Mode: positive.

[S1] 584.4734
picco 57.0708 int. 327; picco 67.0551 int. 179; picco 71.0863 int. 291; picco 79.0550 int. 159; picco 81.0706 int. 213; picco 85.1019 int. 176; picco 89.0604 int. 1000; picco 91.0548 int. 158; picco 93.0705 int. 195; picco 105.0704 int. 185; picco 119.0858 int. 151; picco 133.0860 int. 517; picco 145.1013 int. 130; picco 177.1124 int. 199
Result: By mass alone: 145.1013 C11H13+, 133.0860 C6H13O3+, 119.0858 C9H11+, 105.0704 C8H9+, 93.0705 C7H9+, 91.0548 C7H7+, 89.0604 C4H9O2+, 85.1019 C6H13+, 81.0706 C6H9+, 79.0550 C6H7+. Possible markers: 133.0860 (polyethylene glycol unit), 91.0548 (benzyl or tropylium), 89.0604 (polyethylene glycol unit). Energy setting: 27.5.

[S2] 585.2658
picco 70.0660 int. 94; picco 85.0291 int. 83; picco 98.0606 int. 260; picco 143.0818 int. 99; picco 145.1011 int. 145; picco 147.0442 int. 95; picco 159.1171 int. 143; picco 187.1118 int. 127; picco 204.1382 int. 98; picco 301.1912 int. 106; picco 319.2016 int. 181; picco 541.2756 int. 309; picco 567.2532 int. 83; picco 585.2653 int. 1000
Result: Tentative formulas, best first: C27H41N2O12+ (83% of fragment height). Under C27H41N2O12+: main product ions: 541.2756 C26H41N2O10+, 319.2016 C18H27N2O3+, 301.1912 C18H25N2O2+, 204.1382 C13H18NO+, 187.1118 C13H15O+, 159.1171 C12H15+, 147.0442 C9H7O2+, 145.1011 C11H13+, 143.0818 C6H11N2O2+, 98.0606 C5H8NO+, 85.0291 C4H5O2+, 70.0660 C4H8N+. Energy setting: 27.5.

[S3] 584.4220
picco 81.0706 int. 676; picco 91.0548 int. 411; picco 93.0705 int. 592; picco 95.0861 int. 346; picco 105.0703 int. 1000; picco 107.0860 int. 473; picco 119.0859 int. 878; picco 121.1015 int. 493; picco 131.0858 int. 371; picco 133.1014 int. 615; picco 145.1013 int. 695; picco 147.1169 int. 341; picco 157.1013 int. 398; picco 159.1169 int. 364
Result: By mass alone: 159.1169 C12H15+, 157.1013 C12H13+, 147.1169 C11H15+, 145.1013 C11H13+, 133.1014 C10H13+, 131.0858 C10H11+, 121.1015 C9H13+, 119.0859 C9H11+, 107.0860 C8H11+, 105.0703 C8H9+, 95.0861 C7H11+, 93.0705 C7H9+, 91.0548 C7H7+, 81.0706 C6H9+. Possible markers: 91.0548 (benzyl or tropylium). Energy setting: 27.5.

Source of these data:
Species named by the depositors: Lygodium japonicum
MS platform: Q Exactive
Study: Reference metabolome of Lygodium japonicum, several tissues, redundant spectra removed
